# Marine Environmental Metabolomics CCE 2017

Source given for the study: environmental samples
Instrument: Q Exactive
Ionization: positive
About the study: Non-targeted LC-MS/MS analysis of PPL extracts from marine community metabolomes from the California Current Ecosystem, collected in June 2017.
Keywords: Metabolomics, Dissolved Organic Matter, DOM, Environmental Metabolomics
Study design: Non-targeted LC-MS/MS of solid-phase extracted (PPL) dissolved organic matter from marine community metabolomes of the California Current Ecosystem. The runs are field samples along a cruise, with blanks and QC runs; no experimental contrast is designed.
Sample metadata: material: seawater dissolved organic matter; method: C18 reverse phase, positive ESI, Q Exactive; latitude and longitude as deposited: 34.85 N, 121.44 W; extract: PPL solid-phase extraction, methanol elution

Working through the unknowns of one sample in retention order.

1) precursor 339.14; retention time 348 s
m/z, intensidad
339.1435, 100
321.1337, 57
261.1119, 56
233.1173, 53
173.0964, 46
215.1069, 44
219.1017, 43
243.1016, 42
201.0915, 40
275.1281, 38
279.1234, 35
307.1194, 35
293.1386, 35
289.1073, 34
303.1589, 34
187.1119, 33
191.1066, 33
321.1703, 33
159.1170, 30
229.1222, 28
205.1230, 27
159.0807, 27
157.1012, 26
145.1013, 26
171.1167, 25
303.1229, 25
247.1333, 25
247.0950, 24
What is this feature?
Reads as calcium adduct ion (CaC17H28O2Cl+).

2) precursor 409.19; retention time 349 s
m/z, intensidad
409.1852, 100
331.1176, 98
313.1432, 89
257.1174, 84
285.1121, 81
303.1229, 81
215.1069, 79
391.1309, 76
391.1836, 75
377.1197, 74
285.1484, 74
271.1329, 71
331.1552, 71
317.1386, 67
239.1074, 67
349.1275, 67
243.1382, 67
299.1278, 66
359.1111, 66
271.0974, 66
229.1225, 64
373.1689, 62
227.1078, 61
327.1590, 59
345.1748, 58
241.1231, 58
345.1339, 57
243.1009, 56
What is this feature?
Reads as calcium adduct ion (CaC17H36NO5Cl+).

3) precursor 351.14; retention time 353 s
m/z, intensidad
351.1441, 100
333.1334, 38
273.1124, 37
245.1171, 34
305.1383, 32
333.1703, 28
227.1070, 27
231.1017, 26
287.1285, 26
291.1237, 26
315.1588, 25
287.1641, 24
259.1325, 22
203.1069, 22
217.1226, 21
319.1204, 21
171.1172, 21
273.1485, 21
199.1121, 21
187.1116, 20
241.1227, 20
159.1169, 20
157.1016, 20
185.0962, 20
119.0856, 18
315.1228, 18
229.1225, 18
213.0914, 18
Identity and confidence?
Reads as calcium adduct ion (CaC18H28O2Cl+).

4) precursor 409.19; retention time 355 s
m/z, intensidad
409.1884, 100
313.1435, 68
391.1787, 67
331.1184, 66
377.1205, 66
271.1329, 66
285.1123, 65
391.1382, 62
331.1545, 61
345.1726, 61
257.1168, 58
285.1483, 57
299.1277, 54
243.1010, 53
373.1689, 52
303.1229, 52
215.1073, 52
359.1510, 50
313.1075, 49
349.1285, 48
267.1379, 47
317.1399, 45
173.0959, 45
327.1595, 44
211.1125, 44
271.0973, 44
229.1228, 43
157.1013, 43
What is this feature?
Reads as calcium adduct ion (CaC17H36NO5Cl+).

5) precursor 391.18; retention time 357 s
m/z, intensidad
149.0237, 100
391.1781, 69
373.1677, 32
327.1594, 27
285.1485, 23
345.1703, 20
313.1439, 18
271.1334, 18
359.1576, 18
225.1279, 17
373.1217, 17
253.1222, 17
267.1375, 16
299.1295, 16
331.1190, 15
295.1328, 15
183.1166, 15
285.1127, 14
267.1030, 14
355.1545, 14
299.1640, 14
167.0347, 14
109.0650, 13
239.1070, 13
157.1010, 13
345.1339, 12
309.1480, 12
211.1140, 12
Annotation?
Small ions: 109.0650 C7H9O+. No formula scored well. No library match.

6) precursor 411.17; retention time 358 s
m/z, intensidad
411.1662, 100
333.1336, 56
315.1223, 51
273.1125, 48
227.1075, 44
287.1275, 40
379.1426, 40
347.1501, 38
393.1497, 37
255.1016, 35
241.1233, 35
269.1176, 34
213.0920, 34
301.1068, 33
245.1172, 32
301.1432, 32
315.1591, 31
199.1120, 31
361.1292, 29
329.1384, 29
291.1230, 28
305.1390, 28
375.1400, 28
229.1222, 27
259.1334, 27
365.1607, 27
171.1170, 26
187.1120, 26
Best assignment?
Reads as calcium adduct ion (CaC16H34NO6Cl+).

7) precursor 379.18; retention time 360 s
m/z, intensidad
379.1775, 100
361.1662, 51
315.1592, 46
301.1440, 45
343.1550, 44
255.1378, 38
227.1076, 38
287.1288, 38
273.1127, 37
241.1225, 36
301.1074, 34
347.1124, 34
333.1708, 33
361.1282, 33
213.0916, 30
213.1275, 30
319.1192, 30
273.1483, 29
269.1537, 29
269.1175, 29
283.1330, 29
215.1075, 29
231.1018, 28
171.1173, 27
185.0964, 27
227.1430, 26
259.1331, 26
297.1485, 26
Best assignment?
Reads as calcium adduct ion (CaC16H34NO4Cl+).

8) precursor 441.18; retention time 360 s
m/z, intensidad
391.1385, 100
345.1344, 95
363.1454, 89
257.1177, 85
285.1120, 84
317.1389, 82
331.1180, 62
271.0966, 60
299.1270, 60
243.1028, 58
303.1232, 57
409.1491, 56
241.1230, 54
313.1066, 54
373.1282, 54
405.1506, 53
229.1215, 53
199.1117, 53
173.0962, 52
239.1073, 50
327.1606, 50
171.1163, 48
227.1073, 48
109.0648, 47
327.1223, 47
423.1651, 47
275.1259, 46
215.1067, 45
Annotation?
Reads as calcium adduct ion (CaC17H36NO7Cl+).

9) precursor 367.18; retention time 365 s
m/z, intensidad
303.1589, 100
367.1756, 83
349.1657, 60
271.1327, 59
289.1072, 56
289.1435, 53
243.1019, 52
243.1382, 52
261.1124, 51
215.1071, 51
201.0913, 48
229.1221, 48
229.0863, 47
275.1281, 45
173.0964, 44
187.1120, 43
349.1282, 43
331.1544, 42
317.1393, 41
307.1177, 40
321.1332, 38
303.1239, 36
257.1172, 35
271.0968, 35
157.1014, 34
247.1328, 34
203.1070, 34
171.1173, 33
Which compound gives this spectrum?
Reads as calcium adduct ion (CaC18H31O5+).

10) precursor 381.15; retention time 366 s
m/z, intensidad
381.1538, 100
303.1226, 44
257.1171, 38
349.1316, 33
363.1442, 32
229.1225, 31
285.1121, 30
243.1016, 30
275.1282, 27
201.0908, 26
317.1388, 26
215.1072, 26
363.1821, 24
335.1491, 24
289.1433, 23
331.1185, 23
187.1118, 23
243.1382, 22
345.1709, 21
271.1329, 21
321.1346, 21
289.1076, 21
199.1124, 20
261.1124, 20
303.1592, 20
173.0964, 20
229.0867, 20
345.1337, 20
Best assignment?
Reads as calcium adduct ion (CaC14H31NO6S+).

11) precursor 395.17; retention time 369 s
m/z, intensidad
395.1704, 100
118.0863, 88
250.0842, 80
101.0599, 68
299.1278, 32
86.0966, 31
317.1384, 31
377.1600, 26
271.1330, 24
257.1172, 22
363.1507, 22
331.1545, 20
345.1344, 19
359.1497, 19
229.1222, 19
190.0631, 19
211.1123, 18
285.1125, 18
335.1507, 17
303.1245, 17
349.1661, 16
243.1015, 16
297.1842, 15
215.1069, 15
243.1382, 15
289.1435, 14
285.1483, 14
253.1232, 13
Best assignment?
Small ions: 118.0863 C5H12NO2+, 101.0599 C5H9O2+, 86.0966 C5H12N+. Commonly read as 86.0966 (leucine or isoleucine immonium), though other structures fit. No formula scored well. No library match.

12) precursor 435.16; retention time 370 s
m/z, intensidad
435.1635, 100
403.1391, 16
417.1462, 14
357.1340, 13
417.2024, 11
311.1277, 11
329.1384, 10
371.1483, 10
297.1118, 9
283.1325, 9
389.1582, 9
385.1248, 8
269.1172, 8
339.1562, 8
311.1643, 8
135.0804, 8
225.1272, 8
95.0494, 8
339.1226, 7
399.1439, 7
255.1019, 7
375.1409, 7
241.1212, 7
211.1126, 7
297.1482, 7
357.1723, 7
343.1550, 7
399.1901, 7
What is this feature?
Reads as metal adduct ion.

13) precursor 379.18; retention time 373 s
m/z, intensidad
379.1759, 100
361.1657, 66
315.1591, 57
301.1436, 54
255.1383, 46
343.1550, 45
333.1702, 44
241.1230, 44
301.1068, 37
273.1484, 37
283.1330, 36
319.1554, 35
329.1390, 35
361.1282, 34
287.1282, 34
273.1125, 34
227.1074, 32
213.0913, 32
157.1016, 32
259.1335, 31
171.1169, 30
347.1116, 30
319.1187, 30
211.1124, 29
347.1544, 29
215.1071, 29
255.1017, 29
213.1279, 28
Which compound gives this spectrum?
Reads as calcium adduct ion (CaC16H34NO4Cl+).

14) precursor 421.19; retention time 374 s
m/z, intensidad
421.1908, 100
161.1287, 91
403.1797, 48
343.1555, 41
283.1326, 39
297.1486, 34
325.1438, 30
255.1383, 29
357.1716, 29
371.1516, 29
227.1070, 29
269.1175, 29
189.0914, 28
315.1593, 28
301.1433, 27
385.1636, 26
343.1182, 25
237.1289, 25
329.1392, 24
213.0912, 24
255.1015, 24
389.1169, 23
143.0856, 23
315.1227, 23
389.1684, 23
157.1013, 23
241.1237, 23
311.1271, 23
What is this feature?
Small ions: 161.1287 C7H17N2O2+, 143.0856 C11H11+. No formula scored well. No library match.

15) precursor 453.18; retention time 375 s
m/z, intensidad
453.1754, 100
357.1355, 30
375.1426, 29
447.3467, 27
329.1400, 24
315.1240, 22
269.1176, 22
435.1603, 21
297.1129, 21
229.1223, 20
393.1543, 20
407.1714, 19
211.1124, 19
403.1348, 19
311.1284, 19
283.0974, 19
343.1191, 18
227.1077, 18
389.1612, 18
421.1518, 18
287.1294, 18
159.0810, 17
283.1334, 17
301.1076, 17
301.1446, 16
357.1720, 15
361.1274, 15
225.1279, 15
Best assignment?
Reads as metal adduct ion.

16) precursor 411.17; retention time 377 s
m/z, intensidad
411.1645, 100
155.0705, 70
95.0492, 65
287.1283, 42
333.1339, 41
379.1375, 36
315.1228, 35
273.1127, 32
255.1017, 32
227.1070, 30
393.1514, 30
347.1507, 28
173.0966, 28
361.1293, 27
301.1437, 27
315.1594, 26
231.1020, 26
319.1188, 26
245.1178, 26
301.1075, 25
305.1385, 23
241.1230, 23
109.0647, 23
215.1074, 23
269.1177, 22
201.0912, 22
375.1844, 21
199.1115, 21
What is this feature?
Reads as calcium adduct ion (CaC16H34NO6Cl+).

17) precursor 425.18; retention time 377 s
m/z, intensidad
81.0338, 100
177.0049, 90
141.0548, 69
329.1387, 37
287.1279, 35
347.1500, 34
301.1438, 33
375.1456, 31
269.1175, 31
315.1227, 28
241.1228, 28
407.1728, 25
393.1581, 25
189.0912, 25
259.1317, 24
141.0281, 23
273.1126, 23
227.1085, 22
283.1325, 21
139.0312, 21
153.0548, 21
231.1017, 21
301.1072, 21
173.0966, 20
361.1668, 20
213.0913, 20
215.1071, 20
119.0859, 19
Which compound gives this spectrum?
Small ions: 153.0548 C8H9O3+, 141.0548 C7H9O3+, 119.0859 C9H11+, 81.0338 C5H5O+. No formula scored well. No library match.

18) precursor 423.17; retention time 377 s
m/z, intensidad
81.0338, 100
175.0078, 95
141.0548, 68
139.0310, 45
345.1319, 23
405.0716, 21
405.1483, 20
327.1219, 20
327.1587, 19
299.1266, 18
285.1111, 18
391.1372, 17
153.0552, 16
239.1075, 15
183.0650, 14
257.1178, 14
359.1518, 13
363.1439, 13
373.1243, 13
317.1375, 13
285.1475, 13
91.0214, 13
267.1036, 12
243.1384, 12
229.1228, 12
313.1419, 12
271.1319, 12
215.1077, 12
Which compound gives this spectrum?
Small ions: 153.0552 C8H9O3+, 141.0548 C7H9O3+, 81.0338 C5H5O+. No formula scored well. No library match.

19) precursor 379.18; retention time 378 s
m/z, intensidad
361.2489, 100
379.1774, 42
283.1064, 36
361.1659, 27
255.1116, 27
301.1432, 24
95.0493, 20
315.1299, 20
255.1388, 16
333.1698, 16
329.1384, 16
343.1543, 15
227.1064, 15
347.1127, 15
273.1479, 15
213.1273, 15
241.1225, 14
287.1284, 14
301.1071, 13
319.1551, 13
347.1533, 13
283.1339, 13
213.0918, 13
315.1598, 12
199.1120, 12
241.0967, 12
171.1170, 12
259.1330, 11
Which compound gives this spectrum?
Small ions: 171.1170 C13H15+, 95.0493 C6H7O+. No formula scored well. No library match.
